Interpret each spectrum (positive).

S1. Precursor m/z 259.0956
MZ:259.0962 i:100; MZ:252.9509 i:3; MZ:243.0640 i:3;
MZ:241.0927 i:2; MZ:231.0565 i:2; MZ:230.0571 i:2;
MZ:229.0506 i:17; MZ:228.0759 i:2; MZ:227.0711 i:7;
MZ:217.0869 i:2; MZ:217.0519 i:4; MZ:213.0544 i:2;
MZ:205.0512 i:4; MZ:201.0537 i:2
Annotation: Ion C15H15O4+, likely [M+H]+ of C15H14O4; structure open. Observed at 8.7 min.
Peaks:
  201.0537 C12H9O3+ (C3H6O lost)
  205.0512 C11H9O4+ (C4H6 lost)
  213.0544 C13H9O3+ (C2H6O lost)
  217.0869 C13H13O3+ (C2H2O lost)
  227.0711 C14H11O3+ (CH4O lost)
  229.0506 C13H9O4+ (C2H6 lost)
  243.0640 C14H11O4+ (CH4 lost)
  259.0962 C15H15O4+ precursor
Chance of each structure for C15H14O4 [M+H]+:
  Xanthoxyletin, COc1c2c(cc3oc(=O)ccc13)OC(C)(C)C=C2 (24%)
  5-Methoxyseselin, COc1cc2c(c3oc(=O)ccc13)C=CC(C)(C)O2 (7%)
  other (69%)

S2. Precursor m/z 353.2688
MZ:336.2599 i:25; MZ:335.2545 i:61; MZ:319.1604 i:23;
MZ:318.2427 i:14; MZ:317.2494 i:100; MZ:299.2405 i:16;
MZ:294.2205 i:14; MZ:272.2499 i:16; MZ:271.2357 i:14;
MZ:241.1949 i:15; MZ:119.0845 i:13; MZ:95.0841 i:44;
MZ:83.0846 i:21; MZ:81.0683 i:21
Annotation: Tentative composition C21H37O4+. Observed at 8.6 min.
Peaks:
  83.0846 C6H11+
  95.0841 C7H11+
  119.0845 C9H11+
  241.1949 C18H25+ (C3H12O4 lost)
  317.2494 C21H33O2+ (2 H2O lost)
Chance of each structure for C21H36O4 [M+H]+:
  CCCCCC(C)(O)C=CC1CCC(=O)C1CCCCCCC(=O)O (29%)
  9,11-methane-epoxy Prostaglandin F1alpha, CCCCCC(O)C=CC1C2CC(CO2)C1CCCCCCC(=O)O (3%)
  other (68%)

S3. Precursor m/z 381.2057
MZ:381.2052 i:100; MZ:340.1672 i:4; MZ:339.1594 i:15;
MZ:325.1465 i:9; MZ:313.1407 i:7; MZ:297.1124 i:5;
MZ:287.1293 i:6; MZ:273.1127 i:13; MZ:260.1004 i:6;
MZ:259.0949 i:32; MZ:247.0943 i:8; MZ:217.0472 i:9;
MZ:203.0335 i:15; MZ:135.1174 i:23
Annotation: Ion C24H29O4+, likely [M+H]+ of C24H28O4; structure open. Observed at 8.6 min.
Peaks:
  135.1174 C10H15+
  203.0335 C11H7O4+ (C13H22 lost)
  247.0943 C14H15O4+ (C10H14 lost)
  259.0949 C15H15O4+ (C9H14 lost)
  273.1127 C16H17O4+ (C8H12 lost)
  287.1293 C17H19O4+ (C7H10 lost)
  297.1124 C18H17O4+ (C6H12 lost)
  313.1407 C19H21O4+ (C5H8 lost)
  339.1594 C21H23O4+ (C3H6 lost)
  381.2052 C24H29O4+ precursor
Chance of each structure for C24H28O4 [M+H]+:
  Kinocoumarin, C=CC(C)(C)C1=Cc2c(c(C(C)(C)C=C)c3oc(=O)ccc3c2O)OC1(C)C (8%)
  Clausarin, C=CC(C)(C)c1cc2c(O)c3c(c(C(C)(C)C=C)c2oc1=O)OC(C)(C)C=C3 (6%)
  other (86%)

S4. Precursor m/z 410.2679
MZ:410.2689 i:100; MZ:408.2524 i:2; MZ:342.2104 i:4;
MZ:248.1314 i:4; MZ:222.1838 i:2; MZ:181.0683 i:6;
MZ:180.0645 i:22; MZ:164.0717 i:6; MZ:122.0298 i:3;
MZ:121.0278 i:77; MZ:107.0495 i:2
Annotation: Tentative composition C26H36NO3+. Observed at 8.8 min.
Peaks:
  121.0278 C7H5O2+
  164.0717 C9H10NO2+
  180.0645 C9H10NO3+
  410.2689 C26H36NO3+ precursor

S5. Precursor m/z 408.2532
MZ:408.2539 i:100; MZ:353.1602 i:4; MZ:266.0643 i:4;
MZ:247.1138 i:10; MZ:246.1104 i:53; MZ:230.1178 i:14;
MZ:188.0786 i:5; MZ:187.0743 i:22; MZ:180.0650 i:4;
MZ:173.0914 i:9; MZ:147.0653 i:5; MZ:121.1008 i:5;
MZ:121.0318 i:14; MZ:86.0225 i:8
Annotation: Fragments with one fitting formula: 86.0225 C3H4NO2+. Observed at 8.7 min.

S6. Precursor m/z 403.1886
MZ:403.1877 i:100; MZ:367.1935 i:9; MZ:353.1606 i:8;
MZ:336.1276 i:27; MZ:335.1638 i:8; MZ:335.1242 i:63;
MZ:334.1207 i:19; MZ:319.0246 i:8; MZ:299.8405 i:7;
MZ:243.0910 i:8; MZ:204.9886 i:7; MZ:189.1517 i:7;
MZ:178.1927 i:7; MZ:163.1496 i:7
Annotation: Tentative composition C24H28NaO4+. Another ion of the same compound would help confirm this. Observed at 8.7 min.

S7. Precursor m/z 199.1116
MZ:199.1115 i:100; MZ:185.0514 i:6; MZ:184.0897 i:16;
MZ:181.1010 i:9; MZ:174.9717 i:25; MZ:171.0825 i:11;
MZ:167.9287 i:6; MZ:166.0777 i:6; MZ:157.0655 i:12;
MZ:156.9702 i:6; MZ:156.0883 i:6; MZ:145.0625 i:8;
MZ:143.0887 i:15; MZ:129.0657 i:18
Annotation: Tentative composition C14H15O+. Observed at 8.7 min.

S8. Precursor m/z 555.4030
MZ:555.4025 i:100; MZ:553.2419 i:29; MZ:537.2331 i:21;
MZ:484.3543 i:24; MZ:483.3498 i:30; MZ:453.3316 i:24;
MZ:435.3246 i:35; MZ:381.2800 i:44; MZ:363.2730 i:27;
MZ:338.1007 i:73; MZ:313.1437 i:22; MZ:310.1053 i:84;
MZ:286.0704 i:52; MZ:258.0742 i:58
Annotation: Tentative composition C35H55O5+. Observed at 8.7 min.

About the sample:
Organism or sample type: Citrus sinensis
Instrument: maXis 4G
Preparation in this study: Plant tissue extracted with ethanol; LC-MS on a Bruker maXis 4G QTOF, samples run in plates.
Health: Sick
Hlb disease rating: 4
Genotype: rootstock: Swingle
Material: Roots
Strain: Valencia
Title: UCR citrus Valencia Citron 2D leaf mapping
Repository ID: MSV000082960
